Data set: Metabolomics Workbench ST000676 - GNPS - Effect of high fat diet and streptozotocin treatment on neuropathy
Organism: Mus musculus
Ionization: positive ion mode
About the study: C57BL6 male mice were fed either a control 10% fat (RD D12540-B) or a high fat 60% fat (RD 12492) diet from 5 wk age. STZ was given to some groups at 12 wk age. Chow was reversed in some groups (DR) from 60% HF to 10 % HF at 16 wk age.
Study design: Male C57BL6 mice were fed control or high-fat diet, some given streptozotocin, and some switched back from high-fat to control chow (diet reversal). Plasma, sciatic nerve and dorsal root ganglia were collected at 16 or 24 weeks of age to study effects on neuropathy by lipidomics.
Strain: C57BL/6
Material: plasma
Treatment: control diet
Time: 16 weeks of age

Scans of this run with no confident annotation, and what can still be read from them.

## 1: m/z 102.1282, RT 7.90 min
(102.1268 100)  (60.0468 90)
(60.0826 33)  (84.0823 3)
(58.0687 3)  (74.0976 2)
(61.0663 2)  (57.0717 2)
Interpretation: Best ion formula, uncertain: C6H16N+. Some main peaks are unassigned, so the spectrum may be mixed.

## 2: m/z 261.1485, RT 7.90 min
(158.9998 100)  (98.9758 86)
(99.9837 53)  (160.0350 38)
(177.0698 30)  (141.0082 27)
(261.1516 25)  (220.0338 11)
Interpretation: Best ion formula, uncertain: C16H21O3+. May be an in-source fragment.

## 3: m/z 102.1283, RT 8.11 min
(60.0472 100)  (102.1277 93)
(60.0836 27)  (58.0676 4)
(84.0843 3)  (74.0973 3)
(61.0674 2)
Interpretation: Best ion formula, uncertain: C6H16N+. Some main peaks are unassigned, so the spectrum may be mixed.

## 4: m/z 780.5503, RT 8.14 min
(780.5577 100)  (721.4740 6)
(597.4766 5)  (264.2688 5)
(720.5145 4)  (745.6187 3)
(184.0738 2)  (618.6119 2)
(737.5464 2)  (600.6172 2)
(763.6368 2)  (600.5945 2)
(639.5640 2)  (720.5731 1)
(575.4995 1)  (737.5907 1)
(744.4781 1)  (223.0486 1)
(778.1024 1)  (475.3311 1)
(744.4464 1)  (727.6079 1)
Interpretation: Precursor loses HNCO to 737.5464, C3H9N to 721.4740.

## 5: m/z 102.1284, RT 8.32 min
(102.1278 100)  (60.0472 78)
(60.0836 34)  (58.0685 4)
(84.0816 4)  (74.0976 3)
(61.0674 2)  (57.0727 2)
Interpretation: Best ion formula, uncertain: C6H16N+.

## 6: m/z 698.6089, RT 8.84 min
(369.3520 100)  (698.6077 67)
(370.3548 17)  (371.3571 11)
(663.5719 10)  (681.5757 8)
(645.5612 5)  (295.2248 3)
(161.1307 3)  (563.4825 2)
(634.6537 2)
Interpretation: C45H80NO4+; most likely C45H76O4 as [M+NH4]+. No structure assigned. A better scan would help confirm this.
Peak assignments: 369.3520 C27H45+; 645.5612 C45H73O2+; 663.5719 C45H75O3+; 698.6077 C45H80NO4+ (precursor)

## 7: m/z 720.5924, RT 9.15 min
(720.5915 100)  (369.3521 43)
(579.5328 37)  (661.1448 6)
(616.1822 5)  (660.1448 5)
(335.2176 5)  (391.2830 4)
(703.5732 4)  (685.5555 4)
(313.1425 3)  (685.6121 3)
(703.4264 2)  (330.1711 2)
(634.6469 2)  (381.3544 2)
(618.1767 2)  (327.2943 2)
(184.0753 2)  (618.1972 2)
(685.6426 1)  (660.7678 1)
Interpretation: Tentatively CCCCCC(O)C=CC1C(=O)C=CC1CC=CCCCC(=O)OC1CCC2(C)C(=CCC3C2CCC2(C)C(C(C)CCCC(C)C)CCC32)C1 (C47H74O4, [M+NH4]+). Class: Steroids and steroid derivatives. A better scan would help confirm this.
Ranked candidates for C47H74O4 [M+NH4]+: 0.59 CCCCCC(O)C=CC1C(=O)C=CC1CC=CCCCC(=O)OC1CCC2(C)C(=CCC3C2CCC2(C)C(C(C)CCCC(C)C)CCC32)C1; 0.41 other
Peak assignments: 184.0753 C12H10NO+; 313.1425 C19H21O4+; 330.1711 C19H24NO4+; 369.3521 C27H45+; 391.2830 C24H39O4+; 579.5328 C37H71O4+; 685.5555 C47H73O3+; 720.5915 C47H78NO4+ (precursor)

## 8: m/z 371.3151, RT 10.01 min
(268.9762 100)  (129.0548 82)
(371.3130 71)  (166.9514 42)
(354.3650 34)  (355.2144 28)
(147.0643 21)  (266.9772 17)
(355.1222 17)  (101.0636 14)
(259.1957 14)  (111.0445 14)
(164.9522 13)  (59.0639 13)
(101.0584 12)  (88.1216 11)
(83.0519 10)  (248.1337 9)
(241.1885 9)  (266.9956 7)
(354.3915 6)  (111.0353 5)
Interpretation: Low-mass fragments fit 129.0548 C6H9O3+, 111.0445 C6H7O2+.

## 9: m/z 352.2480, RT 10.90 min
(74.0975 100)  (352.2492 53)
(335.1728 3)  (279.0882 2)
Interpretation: Composition C20H34NO4+; not identified further. A better scan would help confirm this.

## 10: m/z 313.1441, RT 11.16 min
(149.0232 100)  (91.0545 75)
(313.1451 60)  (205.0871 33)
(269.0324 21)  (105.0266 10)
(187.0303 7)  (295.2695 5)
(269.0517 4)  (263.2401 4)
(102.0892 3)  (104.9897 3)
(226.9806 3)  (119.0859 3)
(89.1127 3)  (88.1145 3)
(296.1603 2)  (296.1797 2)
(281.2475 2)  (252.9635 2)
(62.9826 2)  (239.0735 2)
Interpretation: Likely Benzyl butyl phthalate, CCCCOC(=O)c1ccccc1C(=O)OCc1ccccc1 or a close isomer (C19H20O4, [M+H]+). A better scan would help confirm this.
Ranked candidates for C19H20O4 [M+H]+: 0.82 Benzyl butyl phthalate, CCCCOC(=O)c1ccccc1C(=O)OCc1ccccc1; 0.18 other
Peak assignments: 91.0545 C7H7+; 149.0232 C8H5O3+; 205.0871 C12H13O3+; 313.1451 C19H21O4+ (precursor)

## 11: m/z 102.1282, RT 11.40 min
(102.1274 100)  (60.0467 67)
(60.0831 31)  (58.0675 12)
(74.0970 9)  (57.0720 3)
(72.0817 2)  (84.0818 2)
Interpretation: C6H16N+; most likely C6H15N as [M+H]+. No structure assigned.

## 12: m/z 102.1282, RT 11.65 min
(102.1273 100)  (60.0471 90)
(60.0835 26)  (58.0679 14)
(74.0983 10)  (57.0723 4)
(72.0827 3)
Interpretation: Best ion formula, uncertain: C6H16N+. Some main peaks are unassigned, so the spectrum may be mixed.
